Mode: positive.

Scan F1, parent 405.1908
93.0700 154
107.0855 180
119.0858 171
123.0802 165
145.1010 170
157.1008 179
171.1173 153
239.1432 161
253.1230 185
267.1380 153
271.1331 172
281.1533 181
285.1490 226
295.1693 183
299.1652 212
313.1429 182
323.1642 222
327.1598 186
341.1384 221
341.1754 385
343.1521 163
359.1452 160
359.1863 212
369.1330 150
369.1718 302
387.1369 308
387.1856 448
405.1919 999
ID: Ion C22H29O7+, likely [M+H]+ of C22H28O7; structure open. (p = 0.82). Retention time: 6.1 min.
Annotated peaks: 93.0700: C7H9+ | 107.0855: C8H11+ | 119.0858: C9H11+ | 123.0802: C8H11O+ | 145.1010: C11H13+ | 157.1008: C12H13+ | 171.1173: C13H15+ | 239.1432: C17H19O+ | 253.1230: C17H17O2+ | 267.1380: C18H19O2+ | 271.1331: C17H19O3+ | 281.1533: C19H21O2+ | 285.1490: C18H21O3+ | 295.1693: C20H23O2+ | 299.1652: C19H23O3+ | 313.1429: C19H21O4+ | 323.1642: C21H23O3+ | 327.1598: C20H23O4+ | 341.1384: C20H21O5+ | 341.1754: C21H25O4+ | 359.1863: C21H27O5+ | 405.1919: precursor

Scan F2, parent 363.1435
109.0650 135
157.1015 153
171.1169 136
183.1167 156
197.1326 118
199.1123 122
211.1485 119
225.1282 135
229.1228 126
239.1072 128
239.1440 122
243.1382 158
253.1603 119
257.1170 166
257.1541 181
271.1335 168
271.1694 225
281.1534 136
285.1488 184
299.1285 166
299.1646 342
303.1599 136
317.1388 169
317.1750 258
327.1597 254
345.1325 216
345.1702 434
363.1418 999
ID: Losses from the precursor: H2O to 345.1325, CH2O2 to 317.1388, CH2O2 + H2O to 299.1285. By mass alone: 171.1169 C13H15+, 157.1015 C12H13+, 109.0650 C7H9O+. Formula: undetermined. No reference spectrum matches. Retention time: 6.3 min.

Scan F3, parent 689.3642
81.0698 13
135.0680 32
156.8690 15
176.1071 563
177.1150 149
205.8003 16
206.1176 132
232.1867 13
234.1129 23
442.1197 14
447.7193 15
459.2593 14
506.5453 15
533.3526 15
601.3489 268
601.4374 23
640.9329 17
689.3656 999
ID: Ranked ion formulas (unconfirmed): C36H53N2O11+, score 0.16. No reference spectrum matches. Retention time: 6.4 min.

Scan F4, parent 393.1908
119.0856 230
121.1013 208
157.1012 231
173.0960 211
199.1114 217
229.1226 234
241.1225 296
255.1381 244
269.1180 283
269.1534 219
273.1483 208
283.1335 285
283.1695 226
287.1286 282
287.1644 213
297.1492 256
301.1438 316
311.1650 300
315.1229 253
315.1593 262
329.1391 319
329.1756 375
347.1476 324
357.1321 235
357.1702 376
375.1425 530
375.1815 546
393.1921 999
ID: Ion C21H29O7+, likely [M+H]+ of C21H28O7; structure open. (p = 0.89). Retention time: 6.2 min.
Annotated peaks: 119.0856: C9H11+ | 121.1013: C9H13+ | 157.1012: C12H13+ | 173.0960: C12H13O+ | 199.1114: C14H15O+ | 229.1226: C15H17O2+ | 241.1225: C16H17O2+ | 255.1381: C17H19O2+ | 269.1534: C18H21O2+ | 273.1483: C17H21O3+ | 283.1335: C18H19O3+ | 283.1695: C19H23O2+ | 287.1286: C17H19O4+ | 287.1644: C18H23O3+ | 297.1492: C19H21O3+ | 301.1438: C18H21O4+ | 311.1650: C20H23O3+ | 315.1229: C18H19O5+ | 315.1593: C19H23O4+ | 329.1391: C19H21O5+ | 329.1756: C20H25O4+ | 357.1702: C21H25O5+ | 375.1815: C21H27O6+ | 393.1921: precursor

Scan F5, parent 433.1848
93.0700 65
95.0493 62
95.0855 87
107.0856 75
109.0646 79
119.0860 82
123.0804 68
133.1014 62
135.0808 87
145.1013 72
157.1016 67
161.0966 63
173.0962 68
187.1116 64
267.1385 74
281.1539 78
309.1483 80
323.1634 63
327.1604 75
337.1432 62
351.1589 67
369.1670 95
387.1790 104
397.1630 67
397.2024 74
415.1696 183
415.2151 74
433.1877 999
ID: Ion C23H29O8+, likely [M+H]+ of C23H28O8; structure open. A better scan would help confirm this. (p = 0.77). Retention time: 6.6 min.
Annotated peaks: 93.0700: C7H9+ | 95.0493: C6H7O+ | 95.0855: C7H11+ | 107.0856: C8H11+ | 109.0646: C7H9O+ | 119.0860: C9H11+ | 123.0804: C8H11O+ | 133.1014: C10H13+ | 135.0808: C9H11O+ | 145.1013: C11H13+ | 157.1016: C12H13+ | 161.0966: C11H13O+ | 173.0962: C12H13O+ | 187.1116: C13H15O+ | 267.1385: C18H19O2+ | 281.1539: C19H21O2+ | 309.1483: C20H21O3+ | 337.1432: C21H21O4+ | 351.1589: C22H23O4+ | 433.1877: precursor
Ranked candidates for C23H28O8 [M+H]+: CC1(C)OC(=O)C=CC2(C)C1CC(=O)C1(C)C2CCC2(C)C(C(=O)O)OC(=O)C3OC321 0.07 | COC(=O)C1=CCC23CCC(C(C)(C=CC=C(C)C(=O)O)OC2=O)C3(C(=O)OC)CC1 0.04 | something else 0.89

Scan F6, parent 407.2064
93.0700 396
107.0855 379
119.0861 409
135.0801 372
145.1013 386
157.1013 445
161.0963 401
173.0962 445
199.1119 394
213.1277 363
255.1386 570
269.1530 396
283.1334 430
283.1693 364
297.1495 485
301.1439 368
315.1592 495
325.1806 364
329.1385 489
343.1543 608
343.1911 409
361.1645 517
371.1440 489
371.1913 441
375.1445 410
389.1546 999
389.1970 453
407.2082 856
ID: Ion C22H31O7+, likely [M+H]+ of C22H30O7; structure open. (p = 0.92). Retention time: 6.6 min.
Annotated peaks: 93.0700: C7H9+ | 107.0855: C8H11+ | 119.0861: C9H11+ | 135.0801: C9H11O+ | 145.1013: C11H13+ | 157.1013: C12H13+ | 161.0963: C11H13O+ | 173.0962: C12H13O+ | 199.1119: C14H15O+ | 213.1277: C15H17O+ | 255.1386: C17H19O2+ | 269.1530: C18H21O2+ | 283.1693: C19H23O2+ | 297.1495: C19H21O3+ | 301.1439: C18H21O4+ | 315.1592: C19H23O4+ | 325.1806: C21H25O3+ | 329.1385: C19H21O5+ | 343.1543: C20H23O5+ | 343.1911: C21H27O4+ | 361.1645: C20H25O6+ | 389.1970: C22H29O6+ | 407.2082: precursor

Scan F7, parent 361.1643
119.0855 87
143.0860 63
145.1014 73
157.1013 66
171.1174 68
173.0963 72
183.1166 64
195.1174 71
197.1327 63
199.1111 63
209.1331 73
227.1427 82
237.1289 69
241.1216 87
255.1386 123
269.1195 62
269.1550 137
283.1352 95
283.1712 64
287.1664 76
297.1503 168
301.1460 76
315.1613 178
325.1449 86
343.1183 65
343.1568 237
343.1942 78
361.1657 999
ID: Ion C20H25O6+, likely [M+H]+ of C20H24O6; structure open. (p = 0.85). Retention time: 6.3 min.
Annotated peaks: 119.0855: C9H11+ | 143.0860: C11H11+ | 145.1014: C11H13+ | 157.1013: C12H13+ | 171.1174: C13H15+ | 173.0963: C12H13O+ | 183.1166: C14H15+ | 195.1174: C15H15+ | 197.1327: C15H17+ | 199.1111: C14H15O+ | 209.1331: C16H17+ | 227.1427: C16H19O+ | 241.1216: C16H17O2+ | 255.1386: C17H19O2+ | 361.1657: precursor

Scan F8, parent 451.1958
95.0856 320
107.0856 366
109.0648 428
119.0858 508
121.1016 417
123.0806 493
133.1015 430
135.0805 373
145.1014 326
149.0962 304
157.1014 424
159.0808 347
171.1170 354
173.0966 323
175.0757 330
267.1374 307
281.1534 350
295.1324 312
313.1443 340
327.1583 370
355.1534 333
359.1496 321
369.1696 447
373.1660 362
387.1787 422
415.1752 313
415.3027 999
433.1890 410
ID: Best ion formula, uncertain: C23H31O9+. (p = 0.56). Retention time: 6.6 min.
Annotated peaks: 95.0856: C7H11+ | 107.0856: C8H11+ | 109.0648: C7H9O+ | 119.0858: C9H11+ | 121.1016: C9H13+ | 123.0806: C8H11O+ | 133.1015: C10H13+ | 135.0805: C9H11O+ | 145.1014: C11H13+ | 149.0962: C10H13O+ | 157.1014: C12H13+ | 159.0808: C11H11O+ | 171.1170: C13H15+ | 173.0966: C12H13O+ | 175.0757: C11H11O2+ | 267.1374: C18H19O2+ | 281.1534: C19H21O2+ | 313.1443: C19H21O4+ | 355.1534: C21H23O5+ | 359.1496: C20H23O6+ | 369.1696: C22H25O5+ | 373.1660: C21H25O6+ | 415.1752: C23H27O7+

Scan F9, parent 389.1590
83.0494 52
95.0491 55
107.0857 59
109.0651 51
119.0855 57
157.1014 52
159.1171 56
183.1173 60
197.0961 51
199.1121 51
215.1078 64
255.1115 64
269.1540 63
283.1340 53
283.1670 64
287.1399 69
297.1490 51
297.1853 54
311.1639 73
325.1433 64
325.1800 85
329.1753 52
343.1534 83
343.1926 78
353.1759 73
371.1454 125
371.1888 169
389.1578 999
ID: Best ion formula, uncertain: C21H25O7+. A better scan would help confirm this. (p = 0.80). Retention time: 6.6 min.
Annotated peaks: 83.0494: C5H7O+ | 95.0491: C6H7O+ | 107.0857: C8H11+ | 109.0651: C7H9O+ | 119.0855: C9H11+ | 157.1014: C12H13+ | 159.1171: C12H15+ | 183.1173: C14H15+ | 197.0961: C14H13O+ | 199.1121: C14H15O+ | 215.1078: C14H15O2+ | 269.1540: C18H21O2+ | 283.1340: C18H19O3+ | 297.1490: C19H21O3+ | 311.1639: C20H23O3+ | 325.1433: C20H21O4+ | 343.1534: C20H23O5+ | 389.1578: precursor

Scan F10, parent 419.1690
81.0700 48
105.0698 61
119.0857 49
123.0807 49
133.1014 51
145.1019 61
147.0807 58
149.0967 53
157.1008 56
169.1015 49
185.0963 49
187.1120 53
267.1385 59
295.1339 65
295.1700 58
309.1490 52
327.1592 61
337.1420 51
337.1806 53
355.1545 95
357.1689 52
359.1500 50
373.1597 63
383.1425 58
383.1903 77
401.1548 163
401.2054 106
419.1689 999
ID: Best ion formula, uncertain: C22H27O8+. A better scan would help confirm this. (p = 0.88). Retention time: 6.3 min.
Annotated peaks: 81.0700: C6H9+ | 105.0698: C8H9+ | 119.0857: C9H11+ | 123.0807: C8H11O+ | 133.1014: C10H13+ | 145.1019: C11H13+ | 147.0807: C10H11O+ | 149.0967: C10H13O+ | 157.1008: C12H13+ | 169.1015: C13H13+ | 185.0963: C13H13O+ | 187.1120: C13H15O+ | 267.1385: C18H19O2+ | 295.1339: C19H19O3+ | 295.1700: C20H23O2+ | 309.1490: C20H21O3+ | 327.1592: C20H23O4+ | 355.1545: C21H23O5+ | 357.1689: C21H25O5+ | 359.1500: C20H23O6+ | 419.1689: precursor

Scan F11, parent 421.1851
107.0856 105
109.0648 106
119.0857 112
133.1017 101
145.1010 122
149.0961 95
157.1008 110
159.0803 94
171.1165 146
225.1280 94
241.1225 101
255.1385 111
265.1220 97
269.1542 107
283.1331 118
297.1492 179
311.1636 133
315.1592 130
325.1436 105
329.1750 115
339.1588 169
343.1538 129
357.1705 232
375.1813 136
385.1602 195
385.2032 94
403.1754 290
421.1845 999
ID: Ion C22H29O8+, likely [M+H]+ of C22H28O8; structure open. (p = 0.86). Retention time: 6.4 min.
Annotated peaks: 107.0856: C8H11+ | 109.0648: C7H9O+ | 119.0857: C9H11+ | 133.1017: C10H13+ | 145.1010: C11H13+ | 149.0961: C10H13O+ | 157.1008: C12H13+ | 159.0803: C11H11O+ | 171.1165: C13H15+ | 225.1280: C16H17O+ | 241.1225: C16H17O2+ | 255.1385: C17H19O2+ | 269.1542: C18H21O2+ | 283.1331: C18H19O3+ | 297.1492: C19H21O3+ | 311.1636: C20H23O3+ | 315.1592: C19H23O4+ | 325.1436: C20H21O4+ | 329.1750: C20H25O4+ | 339.1588: C21H23O4+ | 343.1538: C20H23O5+ | 357.1705: C21H25O5+ | 375.1813: C21H27O6+ | 403.1754: C22H27O7+ | 421.1845: precursor

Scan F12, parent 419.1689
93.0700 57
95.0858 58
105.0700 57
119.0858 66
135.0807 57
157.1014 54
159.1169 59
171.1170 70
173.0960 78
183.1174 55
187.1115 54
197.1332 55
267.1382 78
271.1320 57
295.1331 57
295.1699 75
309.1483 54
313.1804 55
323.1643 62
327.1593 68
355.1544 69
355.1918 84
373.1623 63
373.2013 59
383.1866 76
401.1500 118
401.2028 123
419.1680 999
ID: Best ion formula, uncertain: C22H27O8+. A better scan would help confirm this. (p = 0.85). Retention time: 6.7 min.
Annotated peaks: 93.0700: C7H9+ | 95.0858: C7H11+ | 105.0700: C8H9+ | 119.0858: C9H11+ | 135.0807: C9H11O+ | 157.1014: C12H13+ | 159.1169: C12H15+ | 171.1170: C13H15+ | 173.0960: C12H13O+ | 183.1174: C14H15+ | 187.1115: C13H15O+ | 197.1332: C15H17+ | 267.1382: C18H19O2+ | 295.1331: C19H19O3+ | 295.1699: C20H23O2+ | 309.1483: C20H21O3+ | 313.1804: C20H25O3+ | 323.1643: C21H23O3+ | 327.1593: C20H23O4+ | 355.1544: C21H23O5+ | 419.1680: precursor

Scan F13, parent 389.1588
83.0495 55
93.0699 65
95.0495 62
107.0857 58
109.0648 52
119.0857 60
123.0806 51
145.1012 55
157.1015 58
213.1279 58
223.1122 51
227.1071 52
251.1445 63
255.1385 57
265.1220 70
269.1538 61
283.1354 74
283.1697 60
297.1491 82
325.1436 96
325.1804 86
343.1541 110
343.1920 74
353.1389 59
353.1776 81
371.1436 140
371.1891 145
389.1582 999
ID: Best ion formula, uncertain: C21H25O7+. A better scan would help confirm this. (p = 0.82). Retention time: 6.2 min.
Annotated peaks: 83.0495: C5H7O+ | 93.0699: C7H9+ | 95.0495: C6H7O+ | 107.0857: C8H11+ | 109.0648: C7H9O+ | 119.0857: C9H11+ | 123.0806: C8H11O+ | 145.1012: C11H13+ | 157.1015: C12H13+ | 213.1279: C15H17O+ | 223.1122: C16H15O+ | 227.1071: C15H15O2+ | 255.1385: C17H19O2+ | 265.1220: C18H17O2+ | 269.1538: C18H21O2+ | 283.1697: C19H23O2+ | 297.1491: C19H21O3+ | 325.1436: C20H21O4+ | 343.1541: C20H23O5+ | 353.1389: C21H21O5+ | 389.1582: precursor

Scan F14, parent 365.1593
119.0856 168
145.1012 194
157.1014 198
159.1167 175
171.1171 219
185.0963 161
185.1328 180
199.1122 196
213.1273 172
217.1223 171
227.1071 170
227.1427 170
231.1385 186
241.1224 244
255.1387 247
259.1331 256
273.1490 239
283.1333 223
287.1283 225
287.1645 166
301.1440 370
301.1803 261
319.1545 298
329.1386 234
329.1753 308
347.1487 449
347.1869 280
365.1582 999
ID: Ion C19H25O7+, likely [M+H]+ of C19H24O7; structure open. (p = 0.89). Retention time: 6.3 min.
Annotated peaks: 119.0856: C9H11+ | 145.1012: C11H13+ | 157.1014: C12H13+ | 159.1167: C12H15+ | 171.1171: C13H15+ | 185.0963: C13H13O+ | 185.1328: C14H17+ | 199.1122: C14H15O+ | 213.1273: C15H17O+ | 217.1223: C14H17O2+ | 227.1071: C15H15O2+ | 227.1427: C16H19O+ | 231.1385: C15H19O2+ | 241.1224: C16H17O2+ | 255.1387: C17H19O2+ | 259.1331: C16H19O3+ | 273.1490: C17H21O3+ | 283.1333: C18H19O3+ | 287.1283: C17H19O4+ | 287.1645: C18H23O3+ | 301.1440: C18H21O4+ | 319.1545: C18H23O5+ | 329.1386: C19H21O5+ | 347.1487: C19H23O6+ | 365.1582: precursor

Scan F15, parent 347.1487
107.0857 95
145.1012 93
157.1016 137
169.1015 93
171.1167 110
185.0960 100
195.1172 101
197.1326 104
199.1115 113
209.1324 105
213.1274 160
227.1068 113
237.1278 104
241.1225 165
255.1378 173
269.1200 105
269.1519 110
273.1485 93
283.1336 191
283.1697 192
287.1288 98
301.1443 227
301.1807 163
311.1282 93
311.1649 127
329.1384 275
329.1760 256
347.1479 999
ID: Ion C19H23O6+, likely [M+H]+ of C19H22O6; structure open. (p = 0.78). Retention time: 6.0 min.
Annotated peaks: 107.0857: C8H11+ | 145.1012: C11H13+ | 157.1016: C12H13+ | 169.1015: C13H13+ | 171.1167: C13H15+ | 185.0960: C13H13O+ | 195.1172: C15H15+ | 197.1326: C15H17+ | 199.1115: C14H15O+ | 209.1324: C16H17+ | 213.1274: C15H17O+ | 227.1068: C15H15O2+ | 237.1278: C17H17O+ | 241.1225: C16H17O2+ | 255.1378: C17H19O2+ | 273.1485: C17H21O3+ | 283.1336: C18H19O3+ | 287.1288: C17H19O4+ | 301.1443: C18H21O4+ | 311.1282: C19H19O4+ | 329.1384: C19H21O5+ | 347.1479: precursor
Ranked candidates for C19H22O6 [M+H]+: Gibberellic acid, C=C1CC23CC1(O)CCC2C12C=CC(O)C(C)(C(=O)O1)C2C3C(=O)O 0.17 | Ponalactone A, CC(C)C1OC(=O)C=C2C1=CC1OC(=O)C3(C)C(O)C4OC4C2(C)C13 0.06 | something else 0.77

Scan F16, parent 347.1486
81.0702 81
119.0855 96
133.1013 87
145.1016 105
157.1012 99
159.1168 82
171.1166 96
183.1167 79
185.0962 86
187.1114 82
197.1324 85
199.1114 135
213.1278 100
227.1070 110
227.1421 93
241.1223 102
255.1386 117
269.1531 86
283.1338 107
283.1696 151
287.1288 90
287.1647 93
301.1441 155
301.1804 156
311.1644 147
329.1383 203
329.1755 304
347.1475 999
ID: Ion C19H23O6+, likely [M+H]+ of C19H22O6; structure open. (p = 0.75). Retention time: 6.6 min.
Annotated peaks: 81.0702: C6H9+ | 119.0855: C9H11+ | 133.1013: C10H13+ | 145.1016: C11H13+ | 157.1012: C12H13+ | 159.1168: C12H15+ | 171.1166: C13H15+ | 183.1167: C14H15+ | 185.0962: C13H13O+ | 187.1114: C13H15O+ | 197.1324: C15H17+ | 199.1114: C14H15O+ | 213.1278: C15H17O+ | 227.1070: C15H15O2+ | 241.1223: C16H17O2+ | 255.1386: C17H19O2+ | 269.1531: C18H21O2+ | 283.1338: C18H19O3+ | 287.1288: C17H19O4+ | 301.1441: C18H21O4+ | 329.1383: C19H21O5+ | 347.1475: precursor
Ranked candidates for C19H22O6 [M+H]+: Gibberellic acid, C=C1CC23CC1(O)CCC2C12C=CC(O)C(C)(C(=O)O1)C2C3C(=O)O 0.16 | Ponalactone A, CC(C)C1OC(=O)C=C2C1=CC1OC(=O)C3(C)C(O)C4OC4C2(C)C13 0.06 | something else 0.78

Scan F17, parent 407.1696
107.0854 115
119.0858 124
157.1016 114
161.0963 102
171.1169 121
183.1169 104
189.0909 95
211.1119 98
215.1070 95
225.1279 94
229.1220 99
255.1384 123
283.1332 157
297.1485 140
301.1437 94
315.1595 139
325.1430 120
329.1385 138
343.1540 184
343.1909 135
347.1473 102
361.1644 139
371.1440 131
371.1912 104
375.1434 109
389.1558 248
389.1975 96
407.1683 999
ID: Ion C21H27O8+, likely [M+H]+ of C21H26O8; structure open. (p = 0.84). Retention time: 6.4 min.
Annotated peaks: 107.0854: C8H11+ | 119.0858: C9H11+ | 157.1016: C12H13+ | 161.0963: C11H13O+ | 171.1169: C13H15+ | 183.1169: C14H15+ | 189.0909: C12H13O2+ | 211.1119: C15H15O+ | 215.1070: C14H15O2+ | 225.1279: C16H17O+ | 229.1220: C15H17O2+ | 255.1384: C17H19O2+ | 283.1332: C18H19O3+ | 297.1485: C19H21O3+ | 301.1437: C18H21O4+ | 315.1595: C19H23O4+ | 325.1430: C20H21O4+ | 329.1385: C19H21O5+ | 343.1540: C20H23O5+ | 361.1644: C20H25O6+ | 375.1434: C20H23O7+ | 407.1683: precursor

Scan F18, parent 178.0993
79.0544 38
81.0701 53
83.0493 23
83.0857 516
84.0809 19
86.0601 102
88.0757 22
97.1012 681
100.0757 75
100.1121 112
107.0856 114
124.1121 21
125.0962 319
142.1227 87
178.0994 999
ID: [M+H]+ of C8H16ClNO; best candidate, uncertain: 8-chlorooctanamide, NC(=O)CCCCCCCCl. Likely class: Fatty Acyls. (p = 0.64). Retention time: 6.6 min.
Annotated peaks: 79.0544: C6H7+ | 81.0701: C6H9+ | 83.0857: C6H11+ | 86.0601: C4H8NO+ | 97.1012: C7H13+ | 100.0757: C5H10NO+ | 100.1121: C6H14N+ | 142.1227: C8H16NO+ | 178.0994: precursor
Ranked candidates for C8H16ClNO [M+H]+: 8-chlorooctanamide, NC(=O)CCCCCCCCl 0.64 | something else 0.36

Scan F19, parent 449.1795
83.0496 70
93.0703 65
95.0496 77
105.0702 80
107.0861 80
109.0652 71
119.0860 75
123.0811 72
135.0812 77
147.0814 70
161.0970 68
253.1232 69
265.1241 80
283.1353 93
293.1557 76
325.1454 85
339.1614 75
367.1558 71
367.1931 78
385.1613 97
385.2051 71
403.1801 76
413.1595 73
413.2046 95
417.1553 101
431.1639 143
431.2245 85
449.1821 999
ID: Ion formula C23H29O9+; adduct and structure open. A better scan would help confirm this. Retention time: 6.1 min.

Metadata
Source given for the study: environmental samples
MS platform: Q Exactive
Study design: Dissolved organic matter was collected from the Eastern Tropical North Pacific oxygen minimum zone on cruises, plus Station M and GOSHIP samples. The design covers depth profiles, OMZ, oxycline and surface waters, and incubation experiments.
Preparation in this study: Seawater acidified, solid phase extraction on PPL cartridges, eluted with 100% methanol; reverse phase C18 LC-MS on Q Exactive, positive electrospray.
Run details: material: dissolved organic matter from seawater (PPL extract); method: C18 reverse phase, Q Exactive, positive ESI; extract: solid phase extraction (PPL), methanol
Project: Lab ETNP 2017 and 2018
Accession: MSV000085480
